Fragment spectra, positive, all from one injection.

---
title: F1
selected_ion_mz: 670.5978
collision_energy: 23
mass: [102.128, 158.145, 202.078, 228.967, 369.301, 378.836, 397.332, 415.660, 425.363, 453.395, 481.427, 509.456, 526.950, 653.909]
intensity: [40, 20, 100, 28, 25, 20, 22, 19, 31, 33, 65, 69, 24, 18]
Ion formula C40H80NO6+; adduct and structure open. Elutes at 13.9 min.

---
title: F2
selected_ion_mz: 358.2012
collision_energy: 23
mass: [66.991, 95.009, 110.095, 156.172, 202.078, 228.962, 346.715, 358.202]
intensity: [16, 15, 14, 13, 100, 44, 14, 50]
Ion formula probably C21H28NO4+. This scan alone may not settle the call. Elutes at 13.9 min.

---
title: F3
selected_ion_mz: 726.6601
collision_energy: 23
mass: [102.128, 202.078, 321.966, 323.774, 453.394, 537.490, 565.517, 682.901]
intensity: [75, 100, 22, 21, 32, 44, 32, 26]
Ion formula C44H88NO6+; adduct and structure open. Elutes at 13.9 min.

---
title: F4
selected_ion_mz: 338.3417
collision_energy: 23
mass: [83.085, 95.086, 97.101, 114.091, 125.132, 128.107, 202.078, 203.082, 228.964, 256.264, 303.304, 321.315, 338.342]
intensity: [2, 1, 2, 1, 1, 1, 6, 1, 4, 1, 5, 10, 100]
Tentatively the lipid FA 22:1 amide (C22H43NO, [M+H]+). (p = 0.53). Elutes at 13.9 min.
Peak assignments: 338.342 = precursor; 321.315 = C22H41O+; 303.304 = C22H39+; 256.264 = C16H34NO+; 128.107 = C7H14NO+; 125.132 = C9H17+; 114.091 = C6H12NO+; 97.101 = C7H13+; 95.086 = C7H11+; 83.085 = C6H11+

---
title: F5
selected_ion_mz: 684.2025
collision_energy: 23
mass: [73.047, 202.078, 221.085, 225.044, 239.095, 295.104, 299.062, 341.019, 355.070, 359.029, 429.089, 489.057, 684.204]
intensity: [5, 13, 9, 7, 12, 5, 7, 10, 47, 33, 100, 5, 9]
Reads as siloxane background ion. (p = 0.95). Elutes at 13.9 min.

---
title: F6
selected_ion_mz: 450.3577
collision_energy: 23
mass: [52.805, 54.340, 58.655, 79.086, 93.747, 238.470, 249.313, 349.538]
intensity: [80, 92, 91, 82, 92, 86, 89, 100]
Ion formula probably C27H48NO4+. This scan alone may not settle the call. Much of the strong signal is not assigned to this ion. Elutes at 13.9 min.

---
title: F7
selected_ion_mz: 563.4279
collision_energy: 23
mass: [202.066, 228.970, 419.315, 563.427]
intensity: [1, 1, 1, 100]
Ion formula probably C32H60NaO6+. This ion alone may not settle the call. Elutes at 14.0 min.

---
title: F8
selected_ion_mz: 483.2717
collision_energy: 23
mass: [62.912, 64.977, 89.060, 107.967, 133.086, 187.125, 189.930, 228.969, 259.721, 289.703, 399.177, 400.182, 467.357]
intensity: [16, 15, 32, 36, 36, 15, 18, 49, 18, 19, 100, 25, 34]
Formula candidates: C22H44O9P+ (score 0.38, explains 46%). Elutes at 14.0 min.

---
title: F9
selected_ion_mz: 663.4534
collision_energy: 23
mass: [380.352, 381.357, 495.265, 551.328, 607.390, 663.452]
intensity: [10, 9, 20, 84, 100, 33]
[M+H]+ of C42H63O4P, probably Tris(2,4-di-tert-butylphenyl)phosphate, CC(C)(C)c1ccc(OP(=O)(Oc2ccc(C(C)(C)C)cc2C(C)(C)C)Oc2ccc(C(C)(C)C)cc2C(C)(C)C)c(C(C)(C)C)c1. (p = 0.78). Elutes at 14.0 min.
Candidates for C42H63O4P [M+H]+, with the chance of each: Tris(2,4-di-tert-butylphenyl)phosphate, CC(C)(C)c1ccc(OP(=O)(Oc2ccc(C(C)(C)C)cc2C(C)(C)C)Oc2ccc(C(C)(C)C)cc2C(C)(C)C)c(C(C)(C)C)c1 (0.78); other (0.22)
Peak assignments: 663.452 = precursor; 607.390 = C38H56O4P+; 551.328 = C34H48O4P+; 495.265 = C30H40O4P+

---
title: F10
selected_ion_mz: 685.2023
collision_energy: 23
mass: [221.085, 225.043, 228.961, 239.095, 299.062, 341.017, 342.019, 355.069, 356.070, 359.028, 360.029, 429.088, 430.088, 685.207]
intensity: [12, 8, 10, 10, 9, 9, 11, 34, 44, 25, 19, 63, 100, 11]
Reads as siloxane background ion. (p = 0.95) The spectrum may be mixed. Elutes at 14.0 min.

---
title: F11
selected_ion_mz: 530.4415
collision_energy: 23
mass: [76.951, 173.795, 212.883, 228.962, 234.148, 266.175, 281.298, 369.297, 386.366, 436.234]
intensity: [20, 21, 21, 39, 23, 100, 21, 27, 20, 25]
Ion formula probably C30H60NO6+. This scan alone may not settle the call. Elutes at 14.0 min.

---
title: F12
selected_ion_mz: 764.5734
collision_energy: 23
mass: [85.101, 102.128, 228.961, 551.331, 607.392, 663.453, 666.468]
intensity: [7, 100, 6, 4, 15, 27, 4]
Unassigned. Elutes at 14.0 min.

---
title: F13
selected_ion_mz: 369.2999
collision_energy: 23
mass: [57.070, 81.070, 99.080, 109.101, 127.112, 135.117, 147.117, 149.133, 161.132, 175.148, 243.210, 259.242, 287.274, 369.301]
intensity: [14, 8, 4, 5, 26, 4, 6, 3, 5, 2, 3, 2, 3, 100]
Ion formula probably C22H41O4+. (p = 0.83) The spectrum may be mixed. Elutes at 14.1 min.
Candidates for C22H40O4 [M+H]+, with the chance of each: [4-(6-methylheptanoyloxy)cyclohexyl] 6-methylheptanoate, CC(C)CCCCC(=O)OC1CCC(OC(=O)CCCCC(C)C)CC1 (0.10); [(1R,2R)-2-octanoyloxycyclohexyl] octanoate, CCCCCCCC(=O)OC1CCCCC1OC(=O)CCCCCCC (0.07); [3-(6-methylheptanoyloxy)cyclohexyl] 6-methylheptanoate, CC(C)CCCCC(=O)OC1CCCC(OC(=O)CCCCC(C)C)C1 (0.05); other (0.78)
Peak assignments: 369.301 = precursor; 287.274 = C21H35+; 259.242 = C19H31+; 175.148 = C13H19+; 161.132 = C12H17+; 149.133 = C11H17+; 147.117 = C11H15+; 135.117 = C10H15+; 127.112 = C8H15O+; 109.101 = C8H13+; 99.080 = C6H11O+; 81.070 = C6H9+; 57.070 = C4H9+

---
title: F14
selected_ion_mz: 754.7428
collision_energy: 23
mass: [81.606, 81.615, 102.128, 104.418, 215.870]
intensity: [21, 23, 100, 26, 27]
Ion formula probably C51H96NO2+. This scan alone may not settle the call. (p = 0.75). Elutes at 14.1 min.

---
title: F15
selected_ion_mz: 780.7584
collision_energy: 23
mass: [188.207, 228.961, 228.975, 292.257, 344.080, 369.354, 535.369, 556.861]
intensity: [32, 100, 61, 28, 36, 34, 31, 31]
Ion formula probably C53H98NO2+. Much of the strong signal is not assigned to this ion. Elutes at 14.1 min.

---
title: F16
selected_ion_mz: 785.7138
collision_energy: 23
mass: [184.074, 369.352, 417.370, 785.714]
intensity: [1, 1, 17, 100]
Probably CE 26:1, C53H94O2, as [M+Na]+. (p = 0.74). Elutes at 14.1 min.
Peak assignments: 785.714 = precursor; 417.370 = C26H50NaO2+; 369.352 = C27H45+

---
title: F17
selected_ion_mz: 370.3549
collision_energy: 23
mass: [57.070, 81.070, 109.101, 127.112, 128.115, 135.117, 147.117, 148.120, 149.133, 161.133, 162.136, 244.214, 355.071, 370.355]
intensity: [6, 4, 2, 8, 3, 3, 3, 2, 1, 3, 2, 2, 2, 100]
Ion formula C27H45+; adduct and structure open. What was isolated is the M+1 isotope of that ion. Elutes at 14.1 min.

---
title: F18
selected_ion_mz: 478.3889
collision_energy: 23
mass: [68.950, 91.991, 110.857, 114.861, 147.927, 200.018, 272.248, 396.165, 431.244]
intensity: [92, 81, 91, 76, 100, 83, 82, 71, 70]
Ion formula probably C29H52NO4+. This scan alone may not settle the call. Much of the strong signal is not assigned to this ion. The spectrum may be mixed. Elutes at 14.1 min.

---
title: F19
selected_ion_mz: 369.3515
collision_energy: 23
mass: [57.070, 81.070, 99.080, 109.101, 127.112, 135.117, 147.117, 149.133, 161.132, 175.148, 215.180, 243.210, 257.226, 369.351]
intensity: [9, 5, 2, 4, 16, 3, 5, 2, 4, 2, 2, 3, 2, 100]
Ion formula C27H45+; adduct and structure open. (p = 1.00). Elutes at 14.1 min.
Peak assignments: 369.351 = precursor; 257.226 = C19H29+; 243.210 = C18H27+; 215.180 = C16H23+; 175.148 = C13H19+; 161.132 = C12H17+; 149.133 = C11H17+; 147.117 = C11H15+; 135.117 = C10H15+; 109.101 = C8H13+; 81.070 = C6H9+; 57.070 = C4H9+

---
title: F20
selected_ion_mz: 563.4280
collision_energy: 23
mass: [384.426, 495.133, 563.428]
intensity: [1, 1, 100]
Ion formula probably C32H60NaO6+. This scan alone may not settle the call. Elutes at 14.1 min.

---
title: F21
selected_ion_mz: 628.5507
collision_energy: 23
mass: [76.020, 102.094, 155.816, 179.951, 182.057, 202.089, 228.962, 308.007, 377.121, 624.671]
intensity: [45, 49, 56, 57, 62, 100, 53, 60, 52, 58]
Ion formula probably C37H74NO6+. This scan alone may not settle the call. Much of the strong signal is not assigned to this ion. Elutes at 14.1 min.

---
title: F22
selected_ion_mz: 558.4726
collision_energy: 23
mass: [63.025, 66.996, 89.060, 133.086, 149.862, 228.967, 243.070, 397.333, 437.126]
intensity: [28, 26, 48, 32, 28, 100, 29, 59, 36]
Ion formula probably C32H64NO6+. Much of the strong signal is not assigned to this ion. Elutes at 14.1 min.

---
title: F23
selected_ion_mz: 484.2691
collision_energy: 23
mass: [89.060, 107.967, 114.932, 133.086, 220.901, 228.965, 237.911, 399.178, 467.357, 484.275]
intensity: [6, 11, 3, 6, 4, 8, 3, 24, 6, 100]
Unassigned. Elutes at 14.1 min.

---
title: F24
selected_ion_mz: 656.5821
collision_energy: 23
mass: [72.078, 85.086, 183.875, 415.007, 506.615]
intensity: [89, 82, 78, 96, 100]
Ion formula probably C39H78NO6+. Much of the strong signal is not assigned to this ion. Elutes at 14.2 min.

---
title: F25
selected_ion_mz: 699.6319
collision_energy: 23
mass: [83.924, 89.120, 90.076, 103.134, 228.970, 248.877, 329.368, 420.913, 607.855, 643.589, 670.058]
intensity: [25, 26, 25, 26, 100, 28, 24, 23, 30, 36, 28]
Ion formula C42H84NO6+; adduct and structure open. What was isolated is the M+1 isotope of that ion. Elutes at 14.2 min.

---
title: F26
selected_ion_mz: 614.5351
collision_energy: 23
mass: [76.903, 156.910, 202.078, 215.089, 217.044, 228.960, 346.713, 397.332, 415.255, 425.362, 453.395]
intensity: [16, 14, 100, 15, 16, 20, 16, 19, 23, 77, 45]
Ion formula C36H72NO6+; adduct and structure open. Elutes at 14.2 min.

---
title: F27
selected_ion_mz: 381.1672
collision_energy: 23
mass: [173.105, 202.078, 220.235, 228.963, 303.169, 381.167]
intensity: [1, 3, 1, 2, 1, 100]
Ion formula probably C21H26NaO5+. This ion alone may not settle the call. Elutes at 14.2 min.

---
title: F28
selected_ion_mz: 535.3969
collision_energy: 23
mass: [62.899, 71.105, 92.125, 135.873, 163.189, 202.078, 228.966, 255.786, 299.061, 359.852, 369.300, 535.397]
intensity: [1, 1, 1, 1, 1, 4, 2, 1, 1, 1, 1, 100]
Ion formula C30H56NaO6+; adduct and structure open. This ion alone may not settle the call. Elutes at 14.2 min.

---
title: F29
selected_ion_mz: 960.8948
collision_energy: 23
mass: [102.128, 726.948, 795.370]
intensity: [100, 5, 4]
Ion formula probably C61H118NO6+. (p = 0.80). Elutes at 14.3 min.

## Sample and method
Source: Homo sapiens
Acquired on: Thermo Orbitrap Exploris 240
Time: 72 hours post infection
Treatment: mock infection
Strain: HFF-hTERT fibroblasts
Material: cultured fibroblast cells
This injection: chromatography: Reversed phase; Phenomenex Kinetex C18 (100 x 2.1mm,2.6um); sample source: Primary human fibroblast cells (HFF)
Dataset: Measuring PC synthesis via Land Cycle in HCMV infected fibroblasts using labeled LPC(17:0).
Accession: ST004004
